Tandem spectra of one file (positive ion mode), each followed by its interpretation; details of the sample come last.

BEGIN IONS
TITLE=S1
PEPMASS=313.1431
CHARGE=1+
111.044 100 C6H7O2+
183.101 81 C10H15O3+
91.054 70 C7H7+
129.055 70 C6H9O3+
271.167 56
243.138 48 C16H19O2+ loss of C3H2O2
101.060 37 C5H9O2+
149.023 34 C8H5O3+
95.085 26 C7H11+
168.963 19
281.193 17
257.250 16
148.148 15
156.962 13
END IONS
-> Tentative composition C19H21O4+. Estimated probability 0.66. Elutes at 6.9 min.

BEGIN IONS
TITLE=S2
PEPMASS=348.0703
136.062 100 C5H6N5+
348.070 11 C10H15N5O7P+ (precursor)
119.086 3
97.029 1
END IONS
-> Tentatively adenosine 5'-monophosphate, Nc1ncnc2c1ncn2C1OC(COP(=O)(O)O)C(O)C1O or a related isomer (C10H14N5O7P, [M+H]+). Estimated probability 0.52. Elutes at 7.0 min.
Possible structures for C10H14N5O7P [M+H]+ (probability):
- adenosine 5'-monophosphate, Nc1ncnc2c1ncn2C1OC(COP(=O)(O)O)C(O)C1O 48%
- 2'-Adenylic acid, Nc1ncnc2c1ncn2C1OC(CO)C(O)C1OP(=O)(O)O 7%
- 3'-AMP, Nc1ncnc2c1ncn2C1OC(CO)C(OP(=O)(O)O)C1O 5%
- Alpha-adenosine monophosphate, Nc1ncnc2ncn(C3OC(COP(=O)(O)O)C(O)C3O)c12 3%
- something else 37%

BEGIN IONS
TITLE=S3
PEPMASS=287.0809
177.068 100 C7H14O3P+
287.082 78 C9H21O6P2+ (precursor)
171.149 57
100.076 8
269.234 3
97.005 3
224.966 2
111.021 2
125.000 1
160.977 1
END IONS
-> Likely formula C9H20O6P2 ([M+H]+, ion C9H21O6P2+). Estimated probability 0.76. Elutes at 7.0 min.
Possible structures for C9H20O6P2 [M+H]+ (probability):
- CCC1(COP(C)(=O)OC)COP(C)(=O)OC1 43%
- CCC1(COP(C)(=O)CO)COP(C)(=O)OC1 13%
- COP1(=O)OC(C)(P(=O)(OC)OC)CC1(C)C 6%
- something else 38%

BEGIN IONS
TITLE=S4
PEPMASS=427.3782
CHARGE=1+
111.044 100 C6H7O2+
101.060 76 C5H9O2+
129.055 40 C6H9O3+
136.062 33
102.091 5
344.076 4
406.488 3
266.129 3
108.113 3
373.435 3
144.895 3
242.988 3
END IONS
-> Likely formula C26H50O4 ([M+H]+, ion C26H51O4+). Estimated probability 0.97. Elutes at 7.2 min.
Possible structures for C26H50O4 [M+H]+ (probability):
- bis(8-methylnonyl) hexanedioate, CC(C)CCCCCCCOC(=O)CCCCC(=O)OCCCCCCCC(C)C 21%
- didecyl hexanedioate, CCCCCCCCCCOC(=O)CCCCC(=O)OCCCCCCCCCC 8%
- bis(5-methyl-2-propan-2-ylhexyl) hexanedioate, CC(C)CCC(COC(=O)CCCCC(=O)OCC(CCC(C)C)C(C)C)C(C)C 3%
- something else 68%

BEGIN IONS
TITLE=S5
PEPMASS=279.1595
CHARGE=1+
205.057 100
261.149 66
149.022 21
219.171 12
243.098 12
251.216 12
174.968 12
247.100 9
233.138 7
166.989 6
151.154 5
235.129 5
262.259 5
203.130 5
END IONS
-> Tentative composition C16H23O4+. Some main peaks are unassigned, so the spectrum may be mixed. Elutes at 7.3 min.

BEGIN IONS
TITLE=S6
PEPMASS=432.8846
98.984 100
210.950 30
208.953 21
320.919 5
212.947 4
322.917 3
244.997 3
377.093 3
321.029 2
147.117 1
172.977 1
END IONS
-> Likely inorganic or metal-containing ion. Estimated probability 0.80. Elutes at 7.6 min.

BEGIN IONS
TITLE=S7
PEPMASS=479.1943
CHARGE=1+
479.196 100 C21H37O8P2+ (precursor)
423.133 82 C17H29O8P2+ loss of C4H8
369.182 79 C19H30O5P+
313.120 32 C15H22O5P+
181.026 20 C5H10O5P+
283.110 11 C14H20O4P+
179.047 10 C6H12O4P+
163.052 9 C6H12O3P+
193.062 7 C7H14O4P+
111.021 6 C2H8O3P+
449.185 6 C20H35O7P2+ loss of CH2O
393.121 5 C16H27O7P2+ loss of C5H10O
227.047 3 C10H12O4P+
257.058 2
END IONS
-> Tentative composition C21H37O8P2+. Estimated probability 0.61. Elutes at 7.7 min.

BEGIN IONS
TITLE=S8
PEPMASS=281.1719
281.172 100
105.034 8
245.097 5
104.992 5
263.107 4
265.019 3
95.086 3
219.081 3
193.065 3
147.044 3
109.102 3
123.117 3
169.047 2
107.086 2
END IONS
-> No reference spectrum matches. No formula scored well. Small ions: 123.117 C9H15+, 109.102 C8H13+, 95.086 C7H11+. Elutes at 7.8 min.

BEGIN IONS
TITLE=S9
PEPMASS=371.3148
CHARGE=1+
195.036 100
111.044 98 C6H7O2+
129.055 98 C6H9O3+
101.060 43 C5H9O2+
268.263 37
116.968 18
147.065 17 C6H11O4+
285.009 15
197.101 12
105.033 10 C7H5O+
355.071 7
268.951 7
158.045 5
120.966 5
END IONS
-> Composition C22H43O4+; not identified further. Estimated probability 0.98. Elutes at 7.9 min.

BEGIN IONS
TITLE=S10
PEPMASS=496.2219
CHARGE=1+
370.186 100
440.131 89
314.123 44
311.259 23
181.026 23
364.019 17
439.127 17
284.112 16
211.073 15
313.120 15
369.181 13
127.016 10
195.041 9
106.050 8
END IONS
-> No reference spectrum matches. No formula scored well. Small ions: 106.050 C3H8NO3+. Elutes at 8.0 min.

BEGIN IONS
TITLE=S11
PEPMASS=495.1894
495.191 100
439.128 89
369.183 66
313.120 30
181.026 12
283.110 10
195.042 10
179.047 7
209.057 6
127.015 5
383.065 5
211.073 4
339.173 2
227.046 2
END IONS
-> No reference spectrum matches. Tentative formulas, best first: C21H37O9P2+ 0.10. Elutes at 8.1 min.

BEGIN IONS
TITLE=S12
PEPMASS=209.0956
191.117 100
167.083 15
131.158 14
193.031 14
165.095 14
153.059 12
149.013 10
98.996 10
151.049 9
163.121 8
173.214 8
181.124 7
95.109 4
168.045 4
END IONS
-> Composition C15H13O+; not identified further. This scan alone may not settle the call. Some main peaks are unassigned, so the spectrum may be mixed. Elutes at 8.2 min.

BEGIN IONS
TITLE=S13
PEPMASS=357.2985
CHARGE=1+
115.039 100 C5H7O3+
247.169 32
221.154 29
275.202 23
135.117 22 C10H15+
105.034 22 C7H5O+
215.179 21
175.148 19 C13H19+
261.183 18
149.132 18 C11H17+
109.101 17 C8H13+
161.132 11 C12H17+
147.117 10 C11H15+
201.165 10
END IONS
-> Likely formula C21H40O4 ([M+H]+, ion C21H41O4+). This scan alone may not settle the call. Estimated probability 0.72. Elutes at 8.3 min.

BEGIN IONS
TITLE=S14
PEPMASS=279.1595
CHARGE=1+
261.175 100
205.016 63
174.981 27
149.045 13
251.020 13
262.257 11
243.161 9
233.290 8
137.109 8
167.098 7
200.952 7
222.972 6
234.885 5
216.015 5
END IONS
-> Tentative composition C16H23O4+. This scan alone may not settle the call. Some main peaks are unassigned, so the spectrum may be mixed. Elutes at 8.4 min.

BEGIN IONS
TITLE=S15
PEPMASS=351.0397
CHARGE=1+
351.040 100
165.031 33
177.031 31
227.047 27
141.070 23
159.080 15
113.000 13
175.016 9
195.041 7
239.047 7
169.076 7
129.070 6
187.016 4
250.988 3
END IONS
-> Reads as calcium adduct ion (CaC14H15O8+). Estimated probability 0.50. Elutes at 8.4 min.

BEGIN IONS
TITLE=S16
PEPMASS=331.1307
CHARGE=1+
331.131 100 C15H24O6P+ (precursor)
175.016 68 C6H8O4P+
275.068 20 C11H16O6P+ loss of C4H8
231.078 19 C10H16O4P+
101.060 7 C5H9O2+
227.046 5 C10H12O4P+
98.984 5 H4O4P+
181.026 2
108.045 2
176.988 1
END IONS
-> Tentative composition C15H24O6P+. Estimated probability 0.50. Elutes at 8.5 min.
Possible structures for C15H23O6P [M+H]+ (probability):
- CCCCOP(=O)(OCC1(CO)COC1)Oc1ccccc1 (in silico) 15%
- something else 85%

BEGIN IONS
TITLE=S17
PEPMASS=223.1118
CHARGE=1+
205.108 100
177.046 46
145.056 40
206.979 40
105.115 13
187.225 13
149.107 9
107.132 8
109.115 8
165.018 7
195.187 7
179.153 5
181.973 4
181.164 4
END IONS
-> Composition C16H15O+; not identified further. This scan alone may not settle the call. Some main peaks are unassigned, so the spectrum may be mixed. Elutes at 8.7 min.

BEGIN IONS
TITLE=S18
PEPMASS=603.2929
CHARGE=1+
287.237 100 C20H31O+
155.010 80 C3H8O5P+
269.226 65 C20H29+
98.985 25 H4O4P+
95.086 24 C7H11+
203.179 24 C15H23+
189.164 22 C14H21+
121.101 20 C9H13+
175.148 16 C13H19+
109.101 15 C8H13+
361.273 15 C23H37O3+
133.102 15 C10H13+
245.227 13 C18H29+
123.117 10 C9H15+
END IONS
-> Tentative composition C29H48O11P+. Estimated probability 0.69. Elutes at 8.7 min.

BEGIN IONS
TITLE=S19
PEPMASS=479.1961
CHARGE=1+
479.196 100 C21H37O8P2+ (precursor)
423.133 86 C17H29O8P2+ loss of C4H8
369.182 72 C19H30O5P+
313.120 31 C15H22O5P+
181.026 17 C5H10O5P+
163.052 9 C6H12O3P+
283.110 9 C14H20O4P+
193.062 9 C7H14O4P+
179.047 8 C6H12O4P+
111.021 6 C2H8O3P+
367.072 3
227.047 2
339.172 1
257.056 1
END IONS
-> Tentative composition C21H37O8P2+. Estimated probability 0.61. Elutes at 8.8 min.

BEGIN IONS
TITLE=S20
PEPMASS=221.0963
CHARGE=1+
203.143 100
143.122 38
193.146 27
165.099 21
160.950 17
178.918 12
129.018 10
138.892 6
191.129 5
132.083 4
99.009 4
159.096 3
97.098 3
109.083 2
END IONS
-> Composition C16H13O+; not identified further. This scan alone may not settle the call. Some main peaks are unassigned, so the spectrum may be mixed. Elutes at 8.8 min.

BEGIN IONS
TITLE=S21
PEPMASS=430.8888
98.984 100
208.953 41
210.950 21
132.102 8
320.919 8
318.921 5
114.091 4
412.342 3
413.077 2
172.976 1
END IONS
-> Likely inorganic or metal-containing ion. Estimated probability 0.80. Elutes at 8.9 min.

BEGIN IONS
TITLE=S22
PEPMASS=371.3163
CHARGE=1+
195.036 100
111.044 87 C6H7O2+
129.055 84 C6H9O3+
101.060 45 C5H9O2+
252.102 33
105.034 30 C7H5O+
116.968 21
268.264 19
236.107 13
147.065 12 C6H11O4+
285.010 12
136.076 11
355.069 8
268.950 7
END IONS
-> Composition C22H43O4+; not identified further. Likely class: Fatty Acyls. Estimated probability 0.98. Elutes at 9.0 min.

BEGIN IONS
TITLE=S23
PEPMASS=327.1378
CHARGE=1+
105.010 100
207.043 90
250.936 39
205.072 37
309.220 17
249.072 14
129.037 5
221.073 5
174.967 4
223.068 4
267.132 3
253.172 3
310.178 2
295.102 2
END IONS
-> Composition C23H19O2+; not identified further. This scan alone may not settle the call. Some main peaks are unassigned, so the spectrum may be mixed. Elutes at 9.1 min.

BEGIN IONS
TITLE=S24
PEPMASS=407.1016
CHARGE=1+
351.039 100 C12H17O8P2+ loss of C4H8
407.101 73 C16H25O8P2+ (precursor)
177.031 20 C6H10O4P+
165.031 15 C5H10O4P+
239.046 15 C11H12O4P+
211.076 9 C14H11O2+
141.070 9 C11H9+
227.047 6 C10H12O4P+
352.042 5
275.011 5 C13H8O5P+
159.081 4 C11H11O+
105.034 4 C7H5O+
113.000 4 CH6O4P+
140.912 3
END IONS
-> Tentative composition C16H25O8P2+. Estimated probability 0.61. Elutes at 9.1 min.
Possible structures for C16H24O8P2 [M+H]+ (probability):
- COP1(=O)OCC2(CO1)COP(=O)(Oc1ccc(C(C)(C)C)cc1)OC2 (in silico) 14%
- something else 86%

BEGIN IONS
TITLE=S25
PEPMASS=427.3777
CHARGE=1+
111.044 100 C6H7O2+
129.055 65 C6H9O3+
101.060 44 C5H9O2+
136.062 15
187.111 10
188.114 9
409.231 8
246.155 5
269.209 5
151.929 3
104.107 3
404.858 3
256.068 3
163.165 3
END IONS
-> Likely formula C26H50O4 ([M+H]+, ion C26H51O4+). Estimated probability 0.97. Elutes at 9.1 min.
Possible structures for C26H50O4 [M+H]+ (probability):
- bis(8-methylnonyl) hexanedioate, CC(C)CCCCCCCOC(=O)CCCCC(=O)OCCCCCCCC(C)C 21%
- didecyl hexanedioate, CCCCCCCCCCOC(=O)CCCCC(=O)OCCCCCCCCCC 8%
- bis(5-methyl-2-propan-2-ylhexyl) hexanedioate, CC(C)CCC(COC(=O)CCCCC(=O)OCC(CCC(C)C)C(C)C)C(C)C 3%
- something else 68%

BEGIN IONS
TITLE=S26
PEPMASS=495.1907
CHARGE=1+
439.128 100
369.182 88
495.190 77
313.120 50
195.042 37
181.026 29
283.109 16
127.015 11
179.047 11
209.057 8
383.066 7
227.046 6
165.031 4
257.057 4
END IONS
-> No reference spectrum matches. Tentative formulas, best first: C21H37O9P2+ 0.62. Top candidate: [M+H]+ of C21H36O9P2. Under C21H37O9P2+: fragments: 439.128 C17H29O9P2+, 383.066 C13H21O9P2+, 369.182 C19H30O5P+, 313.120 C15H22O5P+, 283.109 C14H20O4P+, 227.046 C10H12O4P+, 209.057 C7H14O5P+, 195.042 C6H12O5P+, 181.026 C5H10O5P+, 179.047 C6H12O4P+, 165.031 C5H10O4P+, 127.015 C2H8O4P+. Mass differences fit C4H8 to 439.128. Elutes at 9.2 min.

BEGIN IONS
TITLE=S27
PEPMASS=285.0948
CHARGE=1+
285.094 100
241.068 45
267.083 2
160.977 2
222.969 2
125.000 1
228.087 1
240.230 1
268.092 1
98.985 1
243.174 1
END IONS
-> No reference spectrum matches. Tentative formulas, best first: C11H18NaO7+ 0.54; C17H17O2S+ 0.38. Top candidate: [M+Na]+ of C11H18O7. Under C11H18NaO7+: fragments: 267.083 C11H16NaO6+, 241.068 C9H14NaO6+. Elutes at 9.2 min.

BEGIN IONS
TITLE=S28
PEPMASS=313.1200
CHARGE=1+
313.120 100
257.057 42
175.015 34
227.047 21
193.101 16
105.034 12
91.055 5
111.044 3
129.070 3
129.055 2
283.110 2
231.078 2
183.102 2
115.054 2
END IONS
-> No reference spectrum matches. Tentative formulas, best first: C15H22O5P+ 0.44. Mass differences fit C4H8 to 257.057. Small ions: 129.070 C10H9+, 91.055 C7H7+. Elutes at 9.3 min.

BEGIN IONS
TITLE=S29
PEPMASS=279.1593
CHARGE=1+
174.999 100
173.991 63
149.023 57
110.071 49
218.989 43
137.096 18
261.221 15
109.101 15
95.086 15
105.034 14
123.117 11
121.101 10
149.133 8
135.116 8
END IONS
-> Tentative composition C16H23O4+. Elutes at 9.4 min.

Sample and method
Source: Homo sapiens
Instrument: LTQ Orbitrap Velos
Study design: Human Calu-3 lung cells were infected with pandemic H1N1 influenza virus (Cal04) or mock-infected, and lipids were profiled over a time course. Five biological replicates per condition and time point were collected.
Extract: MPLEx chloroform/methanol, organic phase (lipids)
Time: 36 h
Method: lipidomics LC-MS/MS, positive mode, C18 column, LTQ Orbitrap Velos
Treatment: mock infection
Material: cultured lung cells, lipid extract
Strain: Calu-3
Title: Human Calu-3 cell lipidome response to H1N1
